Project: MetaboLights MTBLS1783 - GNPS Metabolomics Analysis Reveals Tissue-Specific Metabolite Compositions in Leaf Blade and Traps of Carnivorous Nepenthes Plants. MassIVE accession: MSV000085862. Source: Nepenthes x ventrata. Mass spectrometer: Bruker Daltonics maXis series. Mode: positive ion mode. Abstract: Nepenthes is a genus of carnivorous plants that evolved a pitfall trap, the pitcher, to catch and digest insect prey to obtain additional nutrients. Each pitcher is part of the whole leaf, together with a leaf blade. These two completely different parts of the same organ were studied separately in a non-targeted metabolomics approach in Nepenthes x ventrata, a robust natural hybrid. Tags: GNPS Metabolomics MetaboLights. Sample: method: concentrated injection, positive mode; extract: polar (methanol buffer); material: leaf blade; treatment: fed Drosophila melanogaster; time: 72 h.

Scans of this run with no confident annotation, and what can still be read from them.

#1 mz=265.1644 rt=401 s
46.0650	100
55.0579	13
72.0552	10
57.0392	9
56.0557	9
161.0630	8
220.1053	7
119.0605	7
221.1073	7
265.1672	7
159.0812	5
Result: Assigned ions: 119.0605 C7H7N2+, 46.0650 C2H8N+. Likely 3,3'-(4-Methylbenzene-1,3-diyl)bis(1,1-dimethylurea), Cc1ccc(NC(=O)N(C)C)cc1NC(=O)N(C)C (C13H20N4O2, [M+H]+). (p = 0.85).
Candidates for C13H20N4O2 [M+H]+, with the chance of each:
3,3'-(4-Methylbenzene-1,3-diyl)bis(1,1-dimethylurea), Cc1ccc(NC(=O)N(C)C)cc1NC(=O)N(C)C 0.85
other 0.15

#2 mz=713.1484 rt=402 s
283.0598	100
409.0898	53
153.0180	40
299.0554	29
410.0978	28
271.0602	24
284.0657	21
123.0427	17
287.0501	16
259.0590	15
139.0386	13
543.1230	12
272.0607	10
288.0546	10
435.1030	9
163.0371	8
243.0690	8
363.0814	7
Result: Ion C37H29O15+, likely [M+H]+ of C37H28O15; structure open. (p = 0.87)

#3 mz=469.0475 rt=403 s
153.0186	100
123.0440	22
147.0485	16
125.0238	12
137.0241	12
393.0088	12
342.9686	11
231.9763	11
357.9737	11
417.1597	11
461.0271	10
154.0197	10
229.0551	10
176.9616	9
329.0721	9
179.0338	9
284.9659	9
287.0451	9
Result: Assigned ions: 284.9659 C11H7Cl2N2OS+, 176.9616 C5H3Cl2N2O+, 153.0186 C7H5O4+, 125.0238 C6H5O3+, 123.0440 C7H7O2+. Best ion formula, uncertain: C19H19Cl2N4O4S+. (p = 0.58)
